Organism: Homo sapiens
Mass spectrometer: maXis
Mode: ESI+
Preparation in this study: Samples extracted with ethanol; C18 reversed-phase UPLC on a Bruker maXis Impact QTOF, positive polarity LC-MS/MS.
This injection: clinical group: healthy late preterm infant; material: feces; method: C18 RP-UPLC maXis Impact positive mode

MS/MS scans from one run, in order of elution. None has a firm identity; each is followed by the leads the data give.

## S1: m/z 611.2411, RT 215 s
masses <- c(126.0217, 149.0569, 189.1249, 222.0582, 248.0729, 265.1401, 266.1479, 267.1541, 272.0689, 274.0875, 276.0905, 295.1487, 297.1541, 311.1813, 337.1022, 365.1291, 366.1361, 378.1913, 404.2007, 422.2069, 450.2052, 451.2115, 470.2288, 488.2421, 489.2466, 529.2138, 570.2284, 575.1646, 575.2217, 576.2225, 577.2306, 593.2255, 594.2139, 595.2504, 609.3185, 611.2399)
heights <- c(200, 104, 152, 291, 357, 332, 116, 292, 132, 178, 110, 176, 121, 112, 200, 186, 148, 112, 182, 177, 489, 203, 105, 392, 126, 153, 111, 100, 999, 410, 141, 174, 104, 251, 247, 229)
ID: Neutral losses: NH3 to 594.2139, 2 H2O to 575.2217. Ranked ion formulas (unconfirmed): C35H35N2O8+ (95% of fragment height).

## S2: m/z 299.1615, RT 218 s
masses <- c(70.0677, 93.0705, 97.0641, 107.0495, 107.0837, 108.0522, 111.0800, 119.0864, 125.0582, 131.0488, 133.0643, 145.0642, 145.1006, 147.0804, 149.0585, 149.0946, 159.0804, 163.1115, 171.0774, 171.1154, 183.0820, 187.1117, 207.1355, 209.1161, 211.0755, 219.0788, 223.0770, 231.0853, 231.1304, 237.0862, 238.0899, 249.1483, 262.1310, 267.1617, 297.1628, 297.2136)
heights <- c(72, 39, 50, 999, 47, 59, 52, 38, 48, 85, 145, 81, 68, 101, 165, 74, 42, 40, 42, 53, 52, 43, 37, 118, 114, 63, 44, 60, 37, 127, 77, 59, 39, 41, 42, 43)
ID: The ion is C19H23O3+. This scan alone may not settle the call.
Peak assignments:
  97.0641 C6H9O+
  107.0495 C7H7O+ (C12H16O2 lost)
  107.0837 C8H11+ (C11H12O3 lost)
  111.0800 C7H11O+ (C12H12O2 lost)
  125.0582 C7H9O2+ (C12H14O lost)
  131.0488 C9H7O+ (C10H16O2 lost)
  133.0643 C9H9O+ (C10H14O2 lost)
  145.0642 C10H9O+ (C9H14O2 lost)
  145.1006 C11H13+ (C8H10O3 lost)
  147.0804 C10H11O+ (C9H12O2 lost)
  149.0585 C9H9O2+ (C10H14O lost)
  149.0946 C10H13O+ (C9H10O2 lost)
  159.0804 C11H11O+ (C8H12O2 lost)
  171.1154 C13H15+ (C6H8O3 lost)
  183.0820 C13H11O+ (C6H12O2 lost)
  187.1117 C13H15O+ (C6H8O2 lost)
  209.1161 C12H17O3+ (C7H6 lost)
  211.0755 C14H11O2+ (C5H12O lost)
  219.0788 C16H11O+ (C3H12O2 lost)
  249.1483 C15H21O3+ (C4H2 lost)

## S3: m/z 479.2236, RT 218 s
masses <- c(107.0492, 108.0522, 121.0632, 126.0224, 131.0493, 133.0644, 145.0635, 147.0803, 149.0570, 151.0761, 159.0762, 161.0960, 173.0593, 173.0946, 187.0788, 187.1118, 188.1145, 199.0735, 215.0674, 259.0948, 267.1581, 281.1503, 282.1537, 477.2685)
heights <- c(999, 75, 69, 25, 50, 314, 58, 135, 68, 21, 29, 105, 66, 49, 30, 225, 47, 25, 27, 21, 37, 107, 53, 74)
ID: Tentatively OCC1OC(OC(CCc2ccc(O)cc2)CC(O)CCc2ccc(O)cc2)C(O)C(O)C1O or a related isomer (C25H34O9, [M+H]+).
Candidates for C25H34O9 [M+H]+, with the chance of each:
  OCC1OC(OC(CCc2ccc(O)cc2)CC(O)CCc2ccc(O)cc2)C(O)C(O)C1O 24%
  none of these 76%
Peak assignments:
  107.0492 C7H7O+
  121.0632 C8H9O+
  131.0493 C9H7O+
  133.0644 C9H9O+
  145.0635 C10H9O+
  147.0803 C10H11O+
  161.0960 C11H13O+
  173.0593 C11H9O2+
  173.0946 C12H13O+
  187.1118 C13H15O+
  281.1503 C19H21O2+ (C6H14O7 lost)
